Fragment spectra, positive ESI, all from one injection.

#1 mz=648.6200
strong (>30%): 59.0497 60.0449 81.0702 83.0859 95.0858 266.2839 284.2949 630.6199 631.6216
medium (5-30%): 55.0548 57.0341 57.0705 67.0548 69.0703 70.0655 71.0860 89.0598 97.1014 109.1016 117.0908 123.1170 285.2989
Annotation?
Fragments with one fitting formula: 123.1170 C9H15+, 109.1016 C8H13+, 97.1014 C7H13+, 95.0858 C7H11+, 89.0598 C4H9O2+, 83.0859 C6H11+, 81.0702 C6H9+, 71.0860 C5H11+, 70.0655 C4H8N+, 69.0703 C5H9+, 67.0548 C5H7+, 60.0449 C2H6NO+, 59.0497 C3H7O+, 57.0705 C4H9+, 57.0341 C3H5O+, 55.0548 C4H7+. Often a marker: 89.0598 (polyethylene glycol unit); isomers are possible. RT 353 s.

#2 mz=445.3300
strong (>30%): 81.0701 [C6H9+] 95.0856 [C7H11+] 107.0858 [C8H11+] 109.1015 [C8H13+] 125.0965 [C8H13O+] 277.1802 [C17H25O3+] 445.3334 [C28H45O4+ (precursor)]
medium (5-30%): 55.0548 [C4H7+] 69.0703 [C5H9+] 71.0860 [C5H11+] 83.0858 [C6H11+] 93.0702 [C7H9+] 97.1012 [C7H13+] 99.0806 [C6H11O+] 119.0859 [C9H11+] 121.1014 [C9H13+] 123.0806 [C8H11O+] 133.1015 [C10H13+] 135.1171 [C10H15+] 149.0602 [C9H9O2+] 154.0861 163.0759 [C10H11O2+]
What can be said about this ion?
Ion formula probably C28H45O4+. Estimated probability 0.72. RT 227 s.

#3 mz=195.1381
strong (>30%): 67.0547 [C5H7+] 81.0701 [C6H9+] 89.0599 93.0700 [C7H9+] 95.0493 [C6H7O+] 167.0705
medium (5-30%): 69.0703 [C5H9+] 79.0545 [C6H7+] 91.0543 [C7H7+] 95.0857 [C7H11+] 107.0856 [C8H11+] 113.9639 123.0805 [C8H11O+] 133.1012 [C10H13+] 135.0441 135.1169 [C10H15+] 149.0599 149.1327 [C11H17+] 159.1172 [C12H15+] 168.0739 177.1274 [C12H17O+] 195.1381 [C12H19O2+ (precursor)]
What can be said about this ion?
The ion is C12H19O2+. Estimated probability 1.00. RT 225 s.

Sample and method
Source: Homo sapiens
Instrument: Q Exactive
This injection: material: feces; extract: ethanol-water (9:1); time: day 8; method: C18 reverse phase, positive ESI, Q Exactive
Keywords: SEED, untargeted metabolomics, fecal
